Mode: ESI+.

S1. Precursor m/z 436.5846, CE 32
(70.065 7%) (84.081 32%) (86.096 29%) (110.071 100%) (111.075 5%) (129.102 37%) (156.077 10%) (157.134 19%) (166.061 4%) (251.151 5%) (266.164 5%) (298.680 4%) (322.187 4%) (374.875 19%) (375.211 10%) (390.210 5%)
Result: Low-mass fragments fit 157.134 C8H17N2O+, 156.077 C6H10N3O2+, 129.102 C6H13N2O+, 110.071 C5H8N3+, 86.096 C5H12N+, 84.081 C5H10N+, 70.065 C4H8N+. No formula scored well. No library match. RT 3.9 min.

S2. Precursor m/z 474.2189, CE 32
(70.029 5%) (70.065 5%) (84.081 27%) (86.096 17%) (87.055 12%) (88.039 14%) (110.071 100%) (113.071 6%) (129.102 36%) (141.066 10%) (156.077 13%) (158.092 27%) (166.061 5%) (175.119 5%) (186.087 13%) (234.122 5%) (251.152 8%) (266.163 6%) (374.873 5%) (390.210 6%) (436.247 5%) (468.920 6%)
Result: Low-mass fragments fit 158.092 C6H12N3O2+, 156.077 C6H10N3O2+, 141.066 C6H9N2O2+, 129.102 C6H13N2O+, 113.071 C5H9N2O+, 110.071 C5H8N3+, 88.039 C3H6NO2+, 87.055 C3H7N2O+, 86.096 C5H12N+, 84.081 C5H10N+, 70.065 C4H8N+, 70.029 C3H4NO+. No formula scored well. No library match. The spectrum may be mixed. RT 3.9 min.

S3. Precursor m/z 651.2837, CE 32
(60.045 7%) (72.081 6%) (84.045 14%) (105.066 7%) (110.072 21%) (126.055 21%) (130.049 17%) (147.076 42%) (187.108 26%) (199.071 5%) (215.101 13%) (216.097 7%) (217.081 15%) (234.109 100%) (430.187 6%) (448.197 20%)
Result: Low-mass fragments fit 147.076 C5H11N2O3+, 126.055 C6H8NO2+, 110.072 C5H8N3+, 105.066 C3H9N2O2+, 84.045 C4H6NO+, 72.081 C4H10N+, 60.045 C2H6NO+. Candidate ion formulas, none certain: C25H43N6O14+ (score 0.31, explains 97%). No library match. RT 3.9 min.

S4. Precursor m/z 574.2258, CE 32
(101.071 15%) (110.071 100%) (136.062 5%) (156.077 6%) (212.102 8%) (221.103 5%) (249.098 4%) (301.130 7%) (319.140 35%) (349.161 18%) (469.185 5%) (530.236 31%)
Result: Losses from the precursor: CO2 to 530.236. Low-mass fragments fit 156.077 C6H10N3O2+, 110.071 C5H8N3+, 101.071 C4H9N2O+. No formula scored well. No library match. RT 3.9 min.

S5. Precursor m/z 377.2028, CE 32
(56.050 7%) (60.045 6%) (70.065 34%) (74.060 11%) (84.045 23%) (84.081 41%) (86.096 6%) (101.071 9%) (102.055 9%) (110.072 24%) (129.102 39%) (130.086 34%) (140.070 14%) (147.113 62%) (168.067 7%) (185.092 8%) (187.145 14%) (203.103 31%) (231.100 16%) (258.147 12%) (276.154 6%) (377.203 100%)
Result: [M+H]+ of C15H28N4O7; a weak lead is TEK, CC(O)C(N)C(=O)NC(CCC(=O)O)C(=O)NC(CCCCN)C(=O)O or something close to it. Likely class: Polypeptides. Confidence 0.52. The spectrum may be mixed. RT 3.9 min.
Peaks: 56.050 C3H6N+ | 60.045 C2H6NO+ | 70.065 C4H8N+ | 74.060 C3H8NO+ | 84.045 C4H6NO+ | 84.081 C5H10N+ | 86.096 C5H12N+ | 101.071 C4H9N2O+ | 102.055 C4H8NO2+ | 110.072 C5H8N3+ | 129.102 C6H13N2O+ | 130.086 C6H12NO2+ | 140.070 C7H10NO2+ | 147.113 C6H15N2O2+ | 185.092 C8H13N2O3+ | 187.145 C9H19N2O2+ | 203.103 C8H15N2O4+ | 231.100 C12H13N3O2+• | 377.203 C15H29N4O7+ (precursor)
Ranked candidates for C15H28N4O7 [M+H]+: 0.30 TEK, CC(O)C(N)C(=O)NC(CCC(=O)O)C(=O)NC(CCCCN)C(=O)O | 0.70 none of these

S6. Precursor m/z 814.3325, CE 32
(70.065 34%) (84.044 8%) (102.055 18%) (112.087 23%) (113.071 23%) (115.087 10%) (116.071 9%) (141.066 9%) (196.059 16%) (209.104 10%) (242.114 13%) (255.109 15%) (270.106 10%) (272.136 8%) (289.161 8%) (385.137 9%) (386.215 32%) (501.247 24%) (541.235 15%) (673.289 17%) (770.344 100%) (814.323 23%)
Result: Losses from the precursor: CO2 to 770.344. Low-mass fragments fit 141.066 C6H9N2O2+, 116.071 C5H10NO2+, 115.087 C5H11N2O+, 113.071 C5H9N2O+, 112.087 C5H10N3+, 102.055 C4H8NO2+, 84.044 C4H6NO+, 70.065 C4H8N+. No formula scored well. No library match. RT 3.9 min.

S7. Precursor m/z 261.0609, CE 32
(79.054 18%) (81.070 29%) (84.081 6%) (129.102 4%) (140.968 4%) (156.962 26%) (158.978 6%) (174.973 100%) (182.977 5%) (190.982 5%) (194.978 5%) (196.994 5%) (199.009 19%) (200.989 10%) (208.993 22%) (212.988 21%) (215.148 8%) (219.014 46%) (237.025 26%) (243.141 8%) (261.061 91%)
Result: Losses from the precursor: C3H6 to 219.014. No formula scored well. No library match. RT 4.0 min.

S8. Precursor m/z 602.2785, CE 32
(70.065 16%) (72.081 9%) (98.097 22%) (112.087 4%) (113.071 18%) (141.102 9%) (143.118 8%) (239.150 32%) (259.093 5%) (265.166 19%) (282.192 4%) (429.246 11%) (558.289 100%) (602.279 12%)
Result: Losses from the precursor: CO2 to 558.289. Low-mass fragments fit 143.118 C7H15N2O+, 141.102 C7H13N2O+, 113.071 C5H9N2O+, 98.097 C6H12N+, 72.081 C4H10N+, 70.065 C4H8N+. Candidate ion formulas, none certain: C24H40N7O11+ (score 0.31, explains 97%). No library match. RT 4.0 min.

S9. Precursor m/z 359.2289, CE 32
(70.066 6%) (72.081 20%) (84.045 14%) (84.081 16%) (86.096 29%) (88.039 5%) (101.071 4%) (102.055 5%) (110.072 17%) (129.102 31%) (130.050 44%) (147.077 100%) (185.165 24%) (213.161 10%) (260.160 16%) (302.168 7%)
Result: C16H31N4O5+; most likely C16H30N4O5 as [M+H]+. No structure assigned. Likely class: Polypeptides. Confidence 0.97. The spectrum may be mixed. RT 4.0 min.
Peaks: 70.066 C4H8N+ | 72.081 C4H10N+ | 84.045 C4H6NO+ | 84.081 C5H10N+ | 86.096 C5H12N+ | 88.039 C3H6NO2+ | 101.071 C4H9N2O+ | 102.055 C4H8NO2+ | 110.072 C5H8N3+ | 129.102 C6H13N2O+ | 130.050 C5H8NO3+ | 147.077 C5H11N2O3+ | 185.165 C10H21N2O+ | 260.160 C11H22N3O4+ (C5H9NO lost)
Ranked candidates for C16H30N4O5 [M+H]+: 0.21 Val-Leu-Gln, CC(C)CC(NC(=O)C(N)C(C)C)C(=O)NC(CCC(N)=O)C(=O)O | 0.12 Val-Ile-Gln, CCC(C)C(NC(=O)C(N)C(C)C)C(=O)NC(CCC(N)=O)C(=O)O | 0.67 none of these

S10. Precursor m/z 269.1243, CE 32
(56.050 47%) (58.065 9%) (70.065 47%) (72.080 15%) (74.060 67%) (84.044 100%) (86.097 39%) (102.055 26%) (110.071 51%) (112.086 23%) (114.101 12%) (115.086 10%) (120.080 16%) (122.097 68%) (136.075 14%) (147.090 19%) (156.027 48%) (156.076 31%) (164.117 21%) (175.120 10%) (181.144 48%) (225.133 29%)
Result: Low-mass fragments fit 136.075 C8H10NO+, 115.086 C5H11N2O+, 110.071 C5H8N3+, 102.055 C4H8NO2+, 86.097 C5H12N+, 84.044 C4H6NO+, 74.060 C3H8NO+, 72.080 C4H10N+, 70.065 C4H8N+, 58.065 C3H8N+, 56.050 C3H6N+. Candidate ion formulas, none certain: C11H17N4O4+ (score 0.49, explains 66%). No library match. The spectrum may be mixed. RT 4.0 min.

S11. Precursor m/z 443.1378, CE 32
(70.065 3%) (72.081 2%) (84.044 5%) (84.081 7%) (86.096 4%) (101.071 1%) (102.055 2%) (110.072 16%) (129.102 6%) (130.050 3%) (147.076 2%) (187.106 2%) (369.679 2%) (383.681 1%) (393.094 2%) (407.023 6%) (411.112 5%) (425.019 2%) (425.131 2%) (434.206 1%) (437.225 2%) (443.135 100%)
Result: Losses from the precursor: CH4O to 411.112. Candidate ion formulas, none certain: C19H17F2N8O3+ (score 0.93, explains 64%). Under C19H17F2N8O3+: fragments: 411.112 C18H13F2N8O2+, 147.076 C5H11N2O3+, 130.050 C5H8NO3+, 102.055 C4H8NO2+, 101.071 C4H9N2O+, 86.096 C5H12N+, 84.081 C5H10N+, 84.044 C4H6NO+, 72.081 C4H10N+, 70.065 C4H8N+. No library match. The spectrum may be mixed. RT 4.0 min.

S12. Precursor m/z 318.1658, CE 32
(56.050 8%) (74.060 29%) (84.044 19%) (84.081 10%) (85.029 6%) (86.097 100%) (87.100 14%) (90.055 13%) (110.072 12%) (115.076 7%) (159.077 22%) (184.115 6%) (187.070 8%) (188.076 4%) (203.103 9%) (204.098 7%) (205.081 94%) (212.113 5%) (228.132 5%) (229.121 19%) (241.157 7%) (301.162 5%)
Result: C13H24N3O6+; most likely C13H23N3O6 as [M+H]+. No structure assigned. This scan alone may not settle the call. Confidence 0.92. RT 4.0 min.
Peaks: 56.050 C3H6N+ | 74.060 C3H8NO+ | 84.044 C4H6NO+ | 84.081 C5H10N+ | 85.029 C4H5O2+ | 86.097 C5H12N+ | 90.055 C3H8NO2+ | 115.076 C6H11O2+ | 159.077 C6H11N2O3+ | 203.103 C8H15N2O4+ | 204.098 C7H14N3O4+ | 205.081 C7H13N2O5+ | 212.113 C7H18NO6+ | 229.121 C13H15N3O+•
Ranked candidates for C13H23N3O6 [M+H]+: 0.30 Ile-Asp-Ala, CCC(C)C(N)C(=O)NC(CC(=O)O)C(=O)NC(C)C(=O)O | 0.07 Leu-Asp-Ala, CC(C)CC(N)C(=O)NC(CC(=O)O)C(=O)NC(C)C(=O)O | 0.63 none of these

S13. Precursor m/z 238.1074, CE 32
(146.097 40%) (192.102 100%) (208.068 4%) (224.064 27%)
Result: [M+H]+ of C12H15NO4; best candidate, uncertain: 1-carboxyethylphenylalanine, CC(NC(Cc1ccccc1)C(=O)O)C(=O)O. Likely class: Carboxylic acids and derivatives. This scan alone may not settle the call. Confidence 0.55. RT 4.0 min.
Peaks: 146.097 C10H12N+ (C2H4O4 lost) | 192.102 C11H14NO2+ (CH2O2 lost)
Ranked candidates for C12H15NO4 [M+H]+: 0.55 1-carboxyethylphenylalanine, CC(NC(Cc1ccccc1)C(=O)O)C(=O)O | 0.45 none of these

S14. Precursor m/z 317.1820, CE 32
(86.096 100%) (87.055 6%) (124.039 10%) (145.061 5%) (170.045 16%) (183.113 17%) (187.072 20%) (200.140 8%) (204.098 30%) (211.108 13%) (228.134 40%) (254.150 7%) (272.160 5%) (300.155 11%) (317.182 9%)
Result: [M+H]+ of C13H24N4O5; a weak lead is Leu-Asn-Ala, CC(C)CC(N)C(=O)NC(CC(N)=O)C(=O)NC(C)C(=O)O or something close to it. Likely class: Polypeptides. Confidence 0.51. The spectrum may be mixed. RT 4.0 min.
Peaks: 86.096 C5H12N+ | 87.055 C3H7N2O+ | 124.039 C6H6NO2+ | 145.061 C5H9N2O3+ | 170.045 C7H8NO4+ | 183.113 C9H15N2O2+ | 187.072 C7H11N2O4+ | 200.140 C9H18N3O2+ | 204.098 C7H14N3O4+ | 211.108 C10H15N2O3+ | 228.134 C10H18N3O3+ (C3H7NO2 lost) | 254.150 C12H20N3O3+ (CH5NO2 lost) | 300.155 C13H22N3O5+ (NH3 lost) | 317.182 C13H25N4O5+ (precursor)
Ranked candidates for C13H24N4O5 [M+H]+: 0.20 Leu-Asn-Ala, CC(C)CC(N)C(=O)NC(CC(N)=O)C(=O)NC(C)C(=O)O | 0.13 Ile-Asn-Ala, CCC(C)C(N)C(=O)NC(CC(N)=O)C(=O)NC(C)C(=O)O | 0.67 none of these

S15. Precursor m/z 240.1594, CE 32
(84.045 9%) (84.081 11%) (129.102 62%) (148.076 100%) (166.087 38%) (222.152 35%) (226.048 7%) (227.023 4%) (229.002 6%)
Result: Likely Salbutamol, CC(C)(C)NCC(O)c1ccc(O)c(CO)c1 (C13H21NO3, [M+H]+). Some main peaks are unassigned, so the spectrum may be mixed. RT 4.0 min.

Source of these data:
Species: Homo sapiens
Mass spectrometer: Thermo Q Exactive HF-X Orbitrap
Birth outcome: Not-live birth
Material: seminal plasma
Clinical group: low semen quality
This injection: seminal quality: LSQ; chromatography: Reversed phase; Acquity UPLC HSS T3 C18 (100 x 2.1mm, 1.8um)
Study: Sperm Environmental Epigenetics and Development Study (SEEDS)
